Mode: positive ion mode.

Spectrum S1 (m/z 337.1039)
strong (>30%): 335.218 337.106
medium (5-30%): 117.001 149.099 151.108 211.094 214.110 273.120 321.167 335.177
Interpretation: Composition C18H18NaO5+; not identified further. Another ion of the same compound would help confirm this. RT 4.9 min.

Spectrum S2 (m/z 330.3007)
strong (>30%): 149.059 294.278 [C19H36NO+ loss of 2 H2O]
medium (5-30%): 105.033 150.060 169.120 [C10H17O2+] 264.265 [C18H34N+ loss of CH6O3] 276.263 295.281 312.290 [C19H38NO2+ loss of H2O] 330.300 [precursor]
Interpretation: Tentative composition C19H40NO3+. RT 4.9 min.

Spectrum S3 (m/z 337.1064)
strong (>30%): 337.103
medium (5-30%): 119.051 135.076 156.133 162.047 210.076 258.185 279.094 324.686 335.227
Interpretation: Tentative composition C18H18NaO5+. Another ion of the same compound would help confirm this. RT 4.9 min.

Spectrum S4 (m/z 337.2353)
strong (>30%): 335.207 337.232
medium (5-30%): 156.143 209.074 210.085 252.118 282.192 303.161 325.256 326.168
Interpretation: Tentative composition C18H34NaO4+. Another ion of the same compound would help confirm this. RT 5.0 min.

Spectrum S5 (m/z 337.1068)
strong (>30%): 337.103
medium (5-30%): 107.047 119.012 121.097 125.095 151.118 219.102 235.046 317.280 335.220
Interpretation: Tentative composition C18H18NaO5+. Another ion of the same compound would help confirm this. RT 5.3 min.

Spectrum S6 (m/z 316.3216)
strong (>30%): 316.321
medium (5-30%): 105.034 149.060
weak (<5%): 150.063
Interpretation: Composition C19H42NO2+; not identified further. RT 5.3 min.

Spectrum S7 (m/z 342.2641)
strong (>30%): 105.034 [C7H5O+] 106.050 [C3H8NO3+] 163.075 [C10H11O2+]
medium (5-30%): 121.100 [C9H13+] 141.131 219.210 [C16H27+] 223.096 237.228 340.114 342.260 [precursor]
Interpretation: Tentative composition C19H36NO4+. RT 5.5 min.

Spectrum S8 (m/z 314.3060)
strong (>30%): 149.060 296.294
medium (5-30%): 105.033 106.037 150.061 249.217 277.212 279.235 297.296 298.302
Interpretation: Composition C19H40NO2+; not identified further. RT 5.5 min.

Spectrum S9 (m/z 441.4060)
strong (>30%): 322.309 [C21H40NO+] 441.403 [precursor]
medium (5-30%): 112.075 [C6H10NO+] 120.105 323.313 324.308 355.207 368.678 399.059 439.310
Interpretation: Tentative composition C26H53N2O3+. RT 5.6 min.
Possible structures for C26H53N2O3 [M]+ (probability): CCCCCCCCC=CCCCCCCCC(=O)NCCC[N+](C)(C)CC(O)CO, p=20%; CCCCCCCCC=CCCCCCCCC(=O)NCCC[N+](C)(CCO)CCO, p=4%; CCCCCCCCC=CCCCCCCCC(=O)NCCC[N+](C)(C)CCC(O)O, p=4%; none of these, p=72%

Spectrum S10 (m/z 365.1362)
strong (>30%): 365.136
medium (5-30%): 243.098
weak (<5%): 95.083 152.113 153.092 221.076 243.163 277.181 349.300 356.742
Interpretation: Tentative composition C20H22NaO5+. Another ion of the same compound would help confirm this. RT 5.6 min.

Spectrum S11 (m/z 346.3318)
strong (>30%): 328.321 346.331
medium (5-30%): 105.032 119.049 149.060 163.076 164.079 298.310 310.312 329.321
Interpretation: Tentative composition C20H44NO3+. RT 5.7 min.

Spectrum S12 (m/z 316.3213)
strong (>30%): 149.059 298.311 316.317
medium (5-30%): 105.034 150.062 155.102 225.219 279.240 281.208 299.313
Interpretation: Tentative composition C19H42NO2+. RT 5.8 min.

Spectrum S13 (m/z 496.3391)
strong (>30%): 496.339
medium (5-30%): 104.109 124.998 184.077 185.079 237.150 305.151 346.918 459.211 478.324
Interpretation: Tentative composition C24H51NO7P+. RT 5.8 min.

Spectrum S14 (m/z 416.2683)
strong (>30%): 319.284 [C18H39O4+ loss of H3NO3S]
medium (5-30%): 151.097 [C6H15O4+] 320.287
weak (<5%): 133.086 [C6H13O3+]
Interpretation: Likely 2-[2-(2-dodecoxyethoxy)ethoxy]ethyl hydrogen sulfate, CCCCCCCCCCCCOCCOCCOCCOS(=O)(=O)O or a close isomer (C18H38O7S, [M+NH4]+). RT 6.2 min.
Possible structures for C18H38O7S [M+NH4]+ (probability): 2-[2-(2-dodecoxyethoxy)ethoxy]ethyl hydrogen sulfate, CCCCCCCCCCCCOCCOCCOCCOS(=O)(=O)O, p=76%; none of these, p=24%

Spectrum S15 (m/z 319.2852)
strong (>30%): 133.086 151.097 [C6H15O4+]
medium (5-30%): 107.067 111.098 126.140 134.092 152.098 169.192 285.065 319.283 [precursor]
Interpretation: C18H39O4+; most likely C18H38O4 as [M+H]+. No structure assigned. RT 6.2 min.
Possible structures for C18H38O4 [M+H]+ (probability): Triethylene Glycol Monododecyl Ether, CCCCCCCCCCCCOCCOCCOCCO, p=13%; none of these, p=87%

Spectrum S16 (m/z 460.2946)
strong (>30%): 363.310 [C20H43O5+ loss of H3NO3S]
medium (5-30%): 195.122 [C8H19O5+] 364.314 380.335
Interpretation: Tentatively CCCCCCCCCCCCOCCOCCOCCOCCOS(=O)(=O)O or a related isomer (C20H42O8S, [M+NH4]+). RT 6.3 min.
Possible structures for C20H42O8S [M+NH4]+ (probability): CCCCCCCCCCCCOCCOCCOCCOCCOS(=O)(=O)O, p=64%; none of these, p=36%

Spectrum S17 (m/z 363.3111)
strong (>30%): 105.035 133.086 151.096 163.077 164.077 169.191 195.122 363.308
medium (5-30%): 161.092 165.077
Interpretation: Likely 3,6,9,12-Tetraoxatetracosan-1-ol, CCCCCCCCCCCCOCCOCCOCCOCCO or a close isomer (C20H42O5, [M+H]+). RT 6.3 min.

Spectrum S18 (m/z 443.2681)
strong (>30%): 363.310 [C20H43O5+ loss of SO3]
medium (5-30%): 133.085 [C6H13O3+] 177.110 [C8H17O4+] 195.123 [C8H19O5+] 257.249 [C16H33O2+] 364.315 440.385
weak (<5%): 151.092 152.098
Interpretation: Likely CCCCCCCCCCCCOCCOCCOCCOCCOS(=O)(=O)O or a close isomer (C20H42O8S, [M+H]+). RT 6.3 min.
Possible structures for C20H42O8S [M+H]+ (probability): CCCCCCCCCCCCOCCOCCOCCOCCOS(=O)(=O)O, p=72%; none of these, p=28%

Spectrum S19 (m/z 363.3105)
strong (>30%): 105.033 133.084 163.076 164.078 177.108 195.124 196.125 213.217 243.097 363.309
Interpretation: Tentative composition C20H43O5+. RT 6.3 min.

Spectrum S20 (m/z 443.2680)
strong (>30%): 195.123 [C8H19O5+] 363.311 [C20H43O5+ loss of SO3] 364.313
medium (5-30%): 133.086 [C6H13O3+] 134.087 151.094 [C6H15O4+] 177.113 [C8H17O4+]
weak (<5%): 107.068 257.244 [C16H33O2+] 365.317
Interpretation: Likely CCCCCCCCCCCCOCCOCCOCCOCCOS(=O)(=O)O or a close isomer (C20H42O8S, [M+H]+). RT 6.3 min.
Possible structures for C20H42O8S [M+H]+ (probability): CCCCCCCCCCCCOCCOCCOCCOCCOS(=O)(=O)O, p=72%; none of these, p=28%

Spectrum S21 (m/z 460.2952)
strong (>30%): 363.309 [C20H43O5+ loss of H3NO3S]
medium (5-30%): 133.087 195.124 364.315 380.338
Interpretation: Tentatively CCCCCCCCCCCCOCCOCCOCCOCCOS(=O)(=O)O or a related isomer (C20H42O8S, [M+NH4]+). RT 6.3 min.
Possible structures for C20H42O8S [M+NH4]+ (probability): CCCCCCCCCCCCOCCOCCOCCOCCOS(=O)(=O)O, p=63%; none of these, p=37%

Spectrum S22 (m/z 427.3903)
strong (>30%): 324.326 [C21H42NO+]
medium (5-30%): 325.328 427.387 [precursor]
Interpretation: Tentatively carboxymethyl-dimethyl-[3-(octadecanoylamino)propyl]azanium, CCCCCCCCCCCCCCCCCC(=O)NCCC[N+](C)(C)CC(=O)[O-] or a related isomer (C25H50N2O3, [M+H]+). RT 6.3 min.
Possible structures for C25H50N2O3 [M+H]+ (probability): carboxymethyl-dimethyl-[3-(octadecanoylamino)propyl]azanium, CCCCCCCCCCCCCCCCCC(=O)NCCC[N+](C)(C)CC(=O)[O-], p=69%; CC(C)CCCCCCCCCCCCCCC(=O)NCCC[N+](C)(C)CC(=O)[O-], p=6%; none of these, p=25%

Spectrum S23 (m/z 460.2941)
strong (>30%): 363.310 [C20H43O5+ loss of H3NO3S] 364.314
medium (5-30%): 195.121 365.314 380.332
weak (<5%): 257.246 [C16H33O2+]
Interpretation: Tentatively CCCCCCCCCCCCOCCOCCOCCOCCOS(=O)(=O)O or a related isomer (C20H42O8S, [M+NH4]+). RT 6.3 min.
Possible structures for C20H42O8S [M+NH4]+ (probability): CCCCCCCCCCCCOCCOCCOCCOCCOS(=O)(=O)O, p=61%; none of these, p=39%

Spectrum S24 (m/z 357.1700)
strong (>30%): 163.075 [C10H11O2+] 177.091 [C11H13O2+]
medium (5-30%): 95.088 105.034 [C7H5O+] 106.043 119.048 [C8H7O+] 164.075 178.096 319.223 355.282
Interpretation: Tentative composition C21H25O5+. A better scan would help confirm this. RT 6.4 min.

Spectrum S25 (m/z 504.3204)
strong (>30%): 407.337 [C22H47O6+ loss of H3NO3S]
medium (5-30%): 177.087 239.149 [C10H23O6+] 268.171 337.231 408.338 424.362 425.365 485.361 501.361
Interpretation: Tentatively C12-alkyl-5-ethoxy-sulfate, CCCCCCCCCCCCOCCOCCOCCOCCOCCOS(=O)(=O)O or a related isomer (C22H46O9S, [M+NH4]+). A better scan would help confirm this. RT 6.4 min.
Possible structures for C22H46O9S [M+NH4]+ (probability): C12-alkyl-5-ethoxy-sulfate, CCCCCCCCCCCCOCCOCCOCCOCCOCCOS(=O)(=O)O, p=57%; none of these, p=43%

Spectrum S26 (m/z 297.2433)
strong (>30%): 135.117 [C10H15+] 153.128 [C10H17O+] 183.137 [C11H19O2+] 251.237 [C17H31O+ loss of CH2O2] 261.219 [C18H29O+ loss of 2 H2O] 279.232 [C18H31O2+ loss of H2O]
medium (5-30%): 91.054 [C7H7+] 169.158 [C11H21O+] 233.227 [C17H29+ loss of CH2O2 + H2O] 257.245
Interpretation: C18H33O3+; most likely C18H32O3 as [M+H]+. No structure assigned. RT 6.4 min.

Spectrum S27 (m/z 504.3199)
strong (>30%): 407.337 [C22H47O6+ loss of H3NO3S] 424.362
medium (5-30%): 133.086 [C6H13O3+] 239.150 257.242 408.339 409.342 425.368 485.346
weak (<5%): 301.269 [C18H37O3+]
Interpretation: Tentatively C12-alkyl-5-ethoxy-sulfate, CCCCCCCCCCCCOCCOCCOCCOCCOCCOS(=O)(=O)O or a related isomer (C22H46O9S, [M+NH4]+). RT 6.4 min.
Possible structures for C22H46O9S [M+NH4]+ (probability): C12-alkyl-5-ethoxy-sulfate, CCCCCCCCCCCCOCCOCCOCCOCCOCCOS(=O)(=O)O, p=58%; none of these, p=42%

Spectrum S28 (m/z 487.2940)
strong (>30%): 239.150 [C10H23O6+] 407.336 [C22H47O6+ loss of SO3]
medium (5-30%): 133.084 [C6H13O3+] 177.111 [C8H17O4+] 240.151 257.250 301.275 [C18H37O3+] 408.338 409.344
weak (<5%): 363.312 [C20H43O5+]
Interpretation: Likely C12-alkyl-5-ethoxy-sulfate, CCCCCCCCCCCCOCCOCCOCCOCCOCCOS(=O)(=O)O or a close isomer (C22H46O9S, [M+H]+). RT 6.5 min.
Possible structures for C22H46O9S [M+H]+ (probability): C12-alkyl-5-ethoxy-sulfate, CCCCCCCCCCCCOCCOCCOCCOCCOCCOS(=O)(=O)O, p=73%; none of these, p=27%

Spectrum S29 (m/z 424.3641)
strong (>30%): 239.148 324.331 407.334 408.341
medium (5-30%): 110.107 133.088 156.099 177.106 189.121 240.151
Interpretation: Tentative composition C22H50NO6+. RT 6.5 min.

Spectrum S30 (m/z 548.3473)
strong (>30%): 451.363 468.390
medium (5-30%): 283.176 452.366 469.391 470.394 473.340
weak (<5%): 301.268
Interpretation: Tentative composition C24H54NO10S+. RT 6.5 min.

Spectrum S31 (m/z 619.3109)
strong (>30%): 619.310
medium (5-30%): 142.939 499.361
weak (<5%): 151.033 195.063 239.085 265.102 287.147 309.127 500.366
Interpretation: Tentative composition C34H43N4O7+. This spectrum alone may not be enough to confirm it. RT 6.5 min.

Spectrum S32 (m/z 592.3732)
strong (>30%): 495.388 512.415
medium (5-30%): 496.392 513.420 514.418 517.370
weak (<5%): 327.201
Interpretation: Tentative composition C26H58NO11S+. RT 6.6 min.

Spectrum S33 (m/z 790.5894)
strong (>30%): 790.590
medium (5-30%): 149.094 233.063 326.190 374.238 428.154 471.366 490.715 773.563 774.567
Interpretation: Tentative composition C39H84NO14+. A better scan would help confirm this. RT 6.6 min.

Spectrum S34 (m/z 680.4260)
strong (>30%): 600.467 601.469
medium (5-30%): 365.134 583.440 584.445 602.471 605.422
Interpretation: Tentative composition C30H66NO13S+. Another ion of the same compound would help confirm this. RT 6.6 min.

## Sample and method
Sample origin: Homo sapiens
Mass spectrometer: maXis
Material: skin swab
Study: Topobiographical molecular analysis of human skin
